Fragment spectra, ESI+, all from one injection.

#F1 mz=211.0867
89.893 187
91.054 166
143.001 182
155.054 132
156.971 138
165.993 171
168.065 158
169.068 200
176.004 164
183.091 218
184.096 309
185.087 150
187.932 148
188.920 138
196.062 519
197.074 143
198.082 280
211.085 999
Likely formula C13H10N2O ([M+H]+, ion C13H11N2O+). Much of the strong signal is not assigned to this ion. RT = 2.2 min

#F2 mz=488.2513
101.069 95
116.074 99
130.063 208
132.079 172
136.077 92
159.092 308 C10H11N2+
186.124 131 C8H16N3O2+
187.087 239 C11H11N2O+
203.101 999
204.100 116
213.139 148 C14H17N2+
215.090 110 C10H15O5+
241.132 221 C15H17N2O+
249.155 108 C9H21N4O4+
258.158 204 C15H20N3O+
258.211 112 C17H26N2+•
359.258 108 C21H33N3O2+•
360.155 102 C18H22N3O5+
Tentative composition C24H34N5O6+. Confidence 0.58. RT = 3.1 min

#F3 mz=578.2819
107.056 94
136.075 154 C8H10NO+
137.078 87
157.141 75
185.128 182 C9H17N2O2+
213.098 77
231.098 999 C9H15N2O5+
232.059 100
233.126 124
280.098 75 C17H14NO3+
284.195 84 C14H26N3O3+
295.193 83
297.160 76 C18H21N2O2+
333.005 77
394.158 128
398.699 90
420.783 92
429.423 105
Tentative composition C27H40N5O9+. A better scan would help confirm this. Confidence 0.74. RT = 3.1 min

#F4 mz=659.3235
86.096 185 C5H12N+
116.070 191 C5H10NO2+
201.124 126 C9H17N2O3+
229.117 423 C10H17N2O4+
231.098 999
232.096 180 C13H14NO3+
241.806 126
298.140 420 C13H20N3O5+
300.149 125
312.099 119 C16H14N3O4+
316.149 334 C13H22N3O6+
330.800 121
401.230 130
411.223 123
415.183 128
442.132 141 C19H24NO11+
563.533 132
610.868 141
Tentative composition C28H47N6O12+. Confidence 0.58. RT = 3.2 min.
Possible structures for C28H46N6O12 [M+H]+ (probability): CCC(C)C(NC(=O)C(NC(=O)C(NC(=O)C(N)CC(=O)O)C(C)O)C(C)C)C(=O)N1CCCC1C(=O)NC(CC(=O)O)C(=O)O, p=10%; none of these, p=90%

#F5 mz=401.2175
116.069 448
130.063 675
132.083 290
133.080 185
144.081 616 C10H10N+
145.075 223 C9H9N2+
159.090 999
170.060 155 C11H8NO+
186.128 381 C13H16N+
187.087 623 C11H11N2O+
187.130 282
196.112 307 C14H14N+
199.117 181
213.135 302 C9H17N4O2+
240.932 134
241.131 764 C15H17N2O+
258.156 443
259.163 155 C12H23N2O4+
Likely CC(C)C(NC(=O)C(N)Cc1c[nH]c2ccccc12)C(=O)N1CCCC1C(=O)O or a close isomer (C21H28N4O4, [M+H]+). Likely class: Carboxylic acids and derivatives. Confidence 0.70. RT = 3.5 min.
Possible structures for C21H28N4O4 [M+H]+ (probability): CC(C)C(NC(=O)C(N)Cc1c[nH]c2ccccc12)C(=O)N1CCCC1C(=O)O, p=70%; none of these, p=30%

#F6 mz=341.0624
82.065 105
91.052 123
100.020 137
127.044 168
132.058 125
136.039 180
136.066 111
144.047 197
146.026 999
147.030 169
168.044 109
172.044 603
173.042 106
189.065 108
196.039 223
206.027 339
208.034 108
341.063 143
By mass alone: 82.065 C5H8N+. RT = 4.3 min

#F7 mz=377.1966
91.052 73
95.048 132 C6H7O+
133.065 63 C9H9O+
135.080 999 C9H11O+
136.086 61
150.985 85
151.038 78 C8H7O3+
170.113 63
170.912 62
209.114 111
210.126 68
244.040 61
245.054 58
247.018 75
261.103 72
276.900 63
313.211 70
334.952 96
Likely Bisphenol A bis(2,3-dihydroxypropyl) ether, CC(C)(c1ccc(OCC(O)CO)cc1)c1ccc(OCC(O)CO)cc1 (C21H28O6, [M+H]+). Confidence 0.83. RT = 4.6 min.
Possible structures for C21H28O6 [M+H]+ (probability): Bisphenol A bis(2,3-dihydroxypropyl) ether, CC(C)(c1ccc(OCC(O)CO)cc1)c1ccc(OCC(O)CO)cc1, p=83%; none of these, p=17%

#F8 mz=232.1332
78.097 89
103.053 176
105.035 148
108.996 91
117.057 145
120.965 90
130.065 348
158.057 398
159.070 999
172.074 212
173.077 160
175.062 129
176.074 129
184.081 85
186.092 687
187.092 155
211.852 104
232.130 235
Composition C14H18NO2+; not identified further. A better scan would help confirm this. Much of the strong signal is not assigned to this ion. RT = 4.7 min

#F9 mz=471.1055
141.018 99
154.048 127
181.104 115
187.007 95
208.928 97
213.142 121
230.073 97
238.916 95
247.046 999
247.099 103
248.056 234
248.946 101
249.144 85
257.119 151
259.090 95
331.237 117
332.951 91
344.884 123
[2M+Na]+ of C13H8N2O2; a weak lead is phenazine-1-carboxylic acid, O=C(O)c1cccc2nc3ccccc3nc12 or something close to it. Another ion of the same compound would help confirm this. Confidence 0.57. RT = 4.8 min

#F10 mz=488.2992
98.020 44 C2H5NNaO2+
145.103 20
211.146 25
227.143 23 C16H19O+
227.183 21
241.190 24
319.243 37 C24H31+
337.253 65 C24H33O+
339.253 25 C20H35O4+
412.287 61
413.269 108 C26H37O4+ (H6NNaO2 lost)
414.271 68 C24H39NaO4+•
421.032 19
452.270 23
470.285 74 C26H41NNaO5+ (H2O lost)
471.284 33
486.256 35
488.298 999 C26H43NNaO6+ precursor
[M+Na]+ of C26H43NO6; a weak lead is glycocholic acid, CC(CCC(=O)NCC(=O)O)C1CCC2C3C(O)CC4CC(O)CCC4(C)C3CC(O)C12C or something close to it. Likely class: Steroids and steroid derivatives. Confidence 0.58. RT = 5.1 min

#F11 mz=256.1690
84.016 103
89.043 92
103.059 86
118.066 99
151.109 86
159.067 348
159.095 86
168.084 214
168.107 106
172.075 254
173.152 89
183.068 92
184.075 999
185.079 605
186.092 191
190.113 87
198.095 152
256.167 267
By mass alone: 118.066 C8H8N+. RT = 5.8 min

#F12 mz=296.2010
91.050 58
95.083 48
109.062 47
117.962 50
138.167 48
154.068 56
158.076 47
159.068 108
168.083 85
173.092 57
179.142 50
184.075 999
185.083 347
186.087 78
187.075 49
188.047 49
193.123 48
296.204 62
Formula candidates: C20H26NO+ (score 0.61, explains 37%). Top candidate: [M+H]+ of C20H25NO. If C20H26NO+: main product ions: 184.075 C12H10NO+, 179.142 C12H19O+. RT = 6.5 min

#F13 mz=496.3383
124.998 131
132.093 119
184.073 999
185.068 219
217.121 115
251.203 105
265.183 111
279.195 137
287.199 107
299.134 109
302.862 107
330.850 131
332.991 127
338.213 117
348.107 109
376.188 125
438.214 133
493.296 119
Tentative composition C24H51NO7P+. RT = 6.7 min

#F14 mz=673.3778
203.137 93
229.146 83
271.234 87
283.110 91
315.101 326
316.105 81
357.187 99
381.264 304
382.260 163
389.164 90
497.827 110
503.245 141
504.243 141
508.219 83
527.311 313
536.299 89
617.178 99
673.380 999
Tentative composition C32H58NaO13+. RT = 7.0 min

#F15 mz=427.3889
91.056 96
101.065 89
122.071 77
139.117 76
159.087 106
187.105 100
207.240 83
209.113 89
216.922 84
237.214 80
265.102 84
295.013 84
308.220 77
324.327 999 C21H42NO+
324.378 104
325.384 83 C23H49+
326.336 126
369.224 84
Tentative composition C25H51N2O3+. Confidence 0.65. RT = 7.2 min.
Possible structures for C25H50N2O3 [M+H]+ (probability): carboxymethyl-dimethyl-[3-(octadecanoylamino)propyl]azanium, CCCCCCCCCCCCCCCCCC(=O)NCCC[N+](C)(C)CC(=O)[O-], p=38%; CC(C)CCCCCCCCCCCCCCC(=O)NCCC[N+](C)(C)CC(=O)[O-], p=8%; CC(C)CCCCCCCCCCCCCCC(=O)NCCC[N+]1([O-])CCOCC1, p=3%; none of these, p=51%

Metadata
Sample origin: Pseudomonas aeruginosa
Acquired on: maXis
Run details: strain: PA14; treatment: bicarbonate
Project: Bicarbonate and Pseudomonas 3D
MassIVE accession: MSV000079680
